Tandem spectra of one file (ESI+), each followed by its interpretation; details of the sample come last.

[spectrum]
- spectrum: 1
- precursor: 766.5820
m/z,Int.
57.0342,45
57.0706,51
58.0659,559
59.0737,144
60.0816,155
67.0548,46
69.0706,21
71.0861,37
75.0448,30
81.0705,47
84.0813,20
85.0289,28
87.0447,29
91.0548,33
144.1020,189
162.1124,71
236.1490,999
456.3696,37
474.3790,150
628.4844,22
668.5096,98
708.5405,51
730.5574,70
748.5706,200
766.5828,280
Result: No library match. No confident formula. Fragments with one fitting formula: 162.1124 C7H16NO3+, 144.1020 C7H14NO2+. Collision energy 27.5.

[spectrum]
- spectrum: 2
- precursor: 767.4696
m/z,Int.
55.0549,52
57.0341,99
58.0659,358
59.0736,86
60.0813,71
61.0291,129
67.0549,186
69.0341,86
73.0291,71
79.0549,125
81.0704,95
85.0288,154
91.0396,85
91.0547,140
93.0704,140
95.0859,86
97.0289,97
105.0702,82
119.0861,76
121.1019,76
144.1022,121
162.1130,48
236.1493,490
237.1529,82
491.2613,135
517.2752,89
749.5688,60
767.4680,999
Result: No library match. No confident formula. Fragments with one fitting formula: 162.1130 C7H16NO3+, 144.1022 C7H14NO2+, 121.1019 C9H13+, 119.0861 C9H11+, 105.0702 C8H9+, 97.0289 C5H5O2+, 95.0859 C7H11+, 93.0704 C7H9+, 91.0547 C7H7+, 91.0396 C3H7O3+, 85.0288 C4H5O2+, 81.0704 C6H9+, 79.0549 C6H7+, 69.0341 C4H5O+, 67.0549 C5H7+, 60.0813 C3H10N+, 57.0341 C3H5O+. Collision energy 27.5.

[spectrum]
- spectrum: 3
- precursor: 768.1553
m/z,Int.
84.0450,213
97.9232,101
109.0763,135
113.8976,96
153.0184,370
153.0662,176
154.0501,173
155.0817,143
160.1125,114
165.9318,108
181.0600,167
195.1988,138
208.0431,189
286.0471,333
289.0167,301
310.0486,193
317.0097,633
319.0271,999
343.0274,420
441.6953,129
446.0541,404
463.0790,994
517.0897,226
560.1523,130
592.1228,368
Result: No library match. No confident formula. Fragments with one fitting formula: 160.1125 C11H14N+, 155.0817 C7H11N2O2+, 154.0501 C7H8NO3+, 153.0662 C7H9N2O2+, 109.0763 C6H9N2+, 84.0450 C4H6NO+. Collision energy 27.5.

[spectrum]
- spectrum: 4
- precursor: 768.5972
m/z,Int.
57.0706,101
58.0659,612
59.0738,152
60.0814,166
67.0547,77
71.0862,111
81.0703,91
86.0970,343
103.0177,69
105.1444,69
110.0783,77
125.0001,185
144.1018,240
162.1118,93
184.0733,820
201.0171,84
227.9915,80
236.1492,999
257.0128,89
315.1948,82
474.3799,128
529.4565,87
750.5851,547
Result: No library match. No confident formula. Fragments with one fitting formula: 86.0970 C5H12N+, 81.0703 C6H9+, 71.0862 C5H11+, 67.0547 C5H7+, 60.0814 C3H10N+. Collision energy 27.5.

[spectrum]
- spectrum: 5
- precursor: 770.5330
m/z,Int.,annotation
58.0660,46,C3H8N+
60.0816,88,C3H10N+
71.0736,36,
86.0969,390,C5H12N+
104.1074,42,C5H14NO+
125.0000,222,C2H6O4P+
184.0733,999,C5H15NO4P+
236.1495,54,C10H22NO5+
600.1569,24,
686.5060,25,
Result: Tentatively the lipid PC 34:4;O (C42H76NO9P, [M+H]+). Confidence 0.69. Collision energy 27.5.

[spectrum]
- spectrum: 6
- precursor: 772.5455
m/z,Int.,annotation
58.0659,37,
60.0816,99,C3H10N+
71.0736,48,
86.0970,424,C5H12N+
98.9846,29,
104.1071,23,
124.9999,223,C2H6O4P+
184.0733,999,C5H15NO4P+
236.1488,59,
754.5413,29,
Result: Probably PC 34:3;O, C42H78NO9P, as [M+H]+. Confidence 0.86. Collision energy 27.5.

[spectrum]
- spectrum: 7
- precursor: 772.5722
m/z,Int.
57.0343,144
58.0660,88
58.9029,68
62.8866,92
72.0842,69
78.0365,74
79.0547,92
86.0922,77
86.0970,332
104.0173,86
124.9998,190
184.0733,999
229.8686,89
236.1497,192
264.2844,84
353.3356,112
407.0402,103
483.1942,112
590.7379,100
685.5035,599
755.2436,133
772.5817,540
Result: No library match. No confident formula. Fragments with one fitting formula: 86.0970 C5H12N+, 79.0547 C6H7+. Collision energy 27.5.

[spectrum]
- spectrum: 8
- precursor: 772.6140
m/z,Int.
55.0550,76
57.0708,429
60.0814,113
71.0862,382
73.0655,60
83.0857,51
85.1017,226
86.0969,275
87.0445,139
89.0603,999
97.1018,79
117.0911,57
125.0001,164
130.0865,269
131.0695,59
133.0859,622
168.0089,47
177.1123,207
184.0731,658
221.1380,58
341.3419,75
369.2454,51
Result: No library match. No confident formula. Fragments with one fitting formula: 133.0859 C6H13O3+, 130.0865 C6H12NO2+, 117.0911 C6H13O2+, 97.1018 C7H13+, 89.0603 C4H9O2+, 87.0445 C4H7O2+, 86.0969 C5H12N+, 85.1017 C6H13+, 83.0857 C6H11+, 73.0655 C4H9O+, 71.0862 C5H11+, 60.0814 C3H10N+. Collision energy 27.5.

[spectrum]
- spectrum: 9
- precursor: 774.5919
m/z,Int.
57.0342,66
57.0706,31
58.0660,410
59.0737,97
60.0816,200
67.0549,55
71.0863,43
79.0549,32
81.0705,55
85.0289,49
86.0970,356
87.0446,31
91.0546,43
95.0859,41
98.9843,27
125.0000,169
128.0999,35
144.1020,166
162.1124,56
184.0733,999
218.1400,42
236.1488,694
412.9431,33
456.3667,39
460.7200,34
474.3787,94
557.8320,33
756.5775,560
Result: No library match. No confident formula. Fragments with one fitting formula: 162.1124 C7H16NO3+, 144.1020 C7H14NO2+, 86.0970 C5H12N+, 81.0705 C6H9+. Collision energy 27.5.

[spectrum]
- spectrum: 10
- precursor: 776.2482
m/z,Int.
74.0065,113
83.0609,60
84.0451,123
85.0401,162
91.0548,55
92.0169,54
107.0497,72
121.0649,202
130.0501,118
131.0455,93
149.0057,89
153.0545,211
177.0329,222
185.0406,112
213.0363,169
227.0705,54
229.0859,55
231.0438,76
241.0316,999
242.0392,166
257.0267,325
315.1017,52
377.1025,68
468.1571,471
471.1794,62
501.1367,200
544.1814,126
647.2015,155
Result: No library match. No confident formula. Fragments with one fitting formula: 130.0501 C5H8NO3+, 121.0649 C8H9O+, 107.0497 C7H7O+, 91.0548 C7H7+, 85.0401 C3H5N2O+, 84.0451 C4H6NO+, 83.0609 C4H7N2+. Collision energy 27.5.

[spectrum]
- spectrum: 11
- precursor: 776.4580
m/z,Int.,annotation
55.0550,117,C4H7+
61.0292,109,C2H5O2+
67.0549,301,C5H7+
69.0705,110,C5H9+
73.0290,142,C3H5O2+
79.0546,159,C6H7+
81.0705,368,C6H9+
85.0291,167,C4H5O2+
91.0545,202,C7H7+
93.0704,273,C7H9+
95.0857,233,C7H11+
97.0288,154,C5H5O2+
123.0437,153,C7H7O2+
137.0603,161,C8H9O2+
149.0598,261,C9H9O2+
161.0593,187,C10H9O2+
164.0706,999,C9H10NO2+
203.1051,155,
244.2891,119,
262.2420,135,
591.6024,137,
614.4049,280,
665.5727,135,
701.8973,131,
731.1283,149,
734.1661,128,
776.4563,877,precursor
Result: Tentative composition C42H66NO12+. Confidence 0.72. Collision energy 27.5.

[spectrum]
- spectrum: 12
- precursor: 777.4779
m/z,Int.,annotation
55.0550,135,C4H7+
67.0550,361,C5H7+
69.0705,80,C5H9+
79.0548,372,C6H7+
81.0705,999,C6H9+
83.0493,78,C5H7O+
91.0546,199,C7H7+
93.0703,308,C7H9+
95.0496,187,C6H7O+
95.0861,194,C7H11+
105.0703,123,C8H9+
107.0860,93,C8H11+
109.0649,505,C7H9O+
117.0703,122,C9H9+
119.0858,214,C9H11+
121.0646,122,C8H9O+
121.1015,182,C9H13+
131.0859,87,C10H11+
145.1017,127,C11H13+
147.0803,101,C10H11O+
149.0966,89,C10H13O+
258.1017,70,
262.1292,62,
273.1852,152,C18H25O2+
291.1938,446,
307.2258,308,
597.4127,252,
746.6816,80,
Result: Tentative composition C43H69O12+. Confidence 0.81. Collision energy 27.5.

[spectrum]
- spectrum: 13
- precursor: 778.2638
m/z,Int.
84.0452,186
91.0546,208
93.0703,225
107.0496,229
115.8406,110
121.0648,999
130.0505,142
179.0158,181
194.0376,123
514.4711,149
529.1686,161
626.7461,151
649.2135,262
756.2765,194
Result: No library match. No confident formula. Fragments with one fitting formula: 130.0505 C5H8NO3+, 121.0648 C8H9O+, 107.0496 C7H7O+, 93.0703 C7H9+, 91.0546 C7H7+. Collision energy 27.5.

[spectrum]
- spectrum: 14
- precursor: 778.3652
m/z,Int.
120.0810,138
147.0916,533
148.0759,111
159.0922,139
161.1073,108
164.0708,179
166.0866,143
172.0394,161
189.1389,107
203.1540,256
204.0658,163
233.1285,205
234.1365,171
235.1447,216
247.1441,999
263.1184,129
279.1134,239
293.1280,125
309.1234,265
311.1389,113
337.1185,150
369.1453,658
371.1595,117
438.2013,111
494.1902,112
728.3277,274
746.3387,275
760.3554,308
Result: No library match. No confident formula. Losses from the precursor: H2O to 760.3554. Fragments with one fitting formula: 161.1073 C10H13N2+, 159.0922 C10H11N2+, 147.0916 C9H11N2+, 120.0810 C8H10N+. Collision energy 27.5.

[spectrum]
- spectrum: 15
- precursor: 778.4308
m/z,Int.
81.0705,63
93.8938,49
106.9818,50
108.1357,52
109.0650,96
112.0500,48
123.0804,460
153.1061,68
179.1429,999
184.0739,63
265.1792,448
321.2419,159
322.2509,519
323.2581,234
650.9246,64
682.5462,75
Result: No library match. No confident formula. Fragments with one fitting formula: 123.0804 C8H11O+, 109.0650 C7H9O+, 81.0705 C6H9+. Collision energy 27.5.

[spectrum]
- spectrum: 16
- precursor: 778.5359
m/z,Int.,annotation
55.0550,63,C4H7+
56.0502,43,C3H6N+
57.0707,208,C4H9+
67.0550,246,C5H7+
69.0707,79,C5H9+
71.0736,206,
71.0862,158,C5H11+
79.0549,131,C6H7+
81.0705,213,C6H9+
83.0862,59,C6H11+
85.1017,79,C6H13+
86.0970,999,C5H12N+
91.0547,106,C7H7+
93.0704,186,C7H9+
95.0859,217,C7H11+
97.1017,46,C7H13+
105.0703,57,C8H9+
107.0859,91,C8H11+
109.1015,76,C8H13+
117.0699,36,
121.1014,69,C9H13+
146.9818,801,C2H5NaO4P+
184.0736,38,
188.0083,139,C4H8NNaO4P+
573.4894,84,C37H65O4+
595.4697,527,
719.4619,410,C39H69NaO8P+ (loss of C3H9N)
778.5367,380,precursor
Result: Ion C42H78NNaO8P+, likely [M+Na]+ of C42H78NO8P; structure open. Confidence 0.88. Collision energy 27.5.

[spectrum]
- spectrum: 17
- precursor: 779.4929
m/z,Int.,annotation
55.0549,270,C4H7+
67.0549,977,C5H7+
69.0704,534,C5H9+
79.0546,666,C6H7+
81.0707,820,C6H9+
83.0863,530,C6H11+
93.0704,789,C7H9+
95.0495,666,C6H7O+
95.0860,808,C7H11+
107.0863,440,C8H11+
121.1016,561,C9H13+
133.1012,321,C10H13+
237.8122,387,
307.2275,999,C19H31O3+
Result: Tentative composition C43H71O12+. Confidence 0.76. Collision energy 27.5.

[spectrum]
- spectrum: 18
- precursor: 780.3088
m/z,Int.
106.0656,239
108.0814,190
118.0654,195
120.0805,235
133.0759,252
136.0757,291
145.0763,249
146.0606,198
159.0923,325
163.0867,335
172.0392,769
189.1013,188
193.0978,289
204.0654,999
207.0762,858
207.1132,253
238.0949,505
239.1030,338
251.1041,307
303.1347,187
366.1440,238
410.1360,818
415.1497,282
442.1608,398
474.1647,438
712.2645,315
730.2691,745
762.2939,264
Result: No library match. No confident formula. Fragments with one fitting formula: 163.0867 C9H11N2O+, 159.0923 C10H11N2+, 145.0763 C9H9N2+, 136.0757 C8H10NO+, 133.0759 C8H9N2+, 118.0654 C8H8N+, 108.0814 C7H10N+, 106.0656 C7H8N+. Collision energy 27.5.

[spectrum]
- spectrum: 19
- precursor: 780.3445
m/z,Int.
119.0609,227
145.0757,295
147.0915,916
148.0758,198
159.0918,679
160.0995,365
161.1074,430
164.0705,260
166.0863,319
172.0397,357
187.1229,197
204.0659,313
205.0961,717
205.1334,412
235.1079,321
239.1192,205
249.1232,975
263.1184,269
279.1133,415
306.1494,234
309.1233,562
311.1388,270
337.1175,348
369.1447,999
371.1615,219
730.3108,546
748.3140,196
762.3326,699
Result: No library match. No confident formula. Fragments with one fitting formula: 161.1074 C10H13N2+, 159.0918 C10H11N2+, 119.0609 C7H7N2+. Collision energy 27.5.

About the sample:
Organism listed for the study: Marchantia polymorpha
Acquired on: Q Exactive
Data set: Reference metabolome of Marchantia polymorpha, several tissues, redundant spectra removed
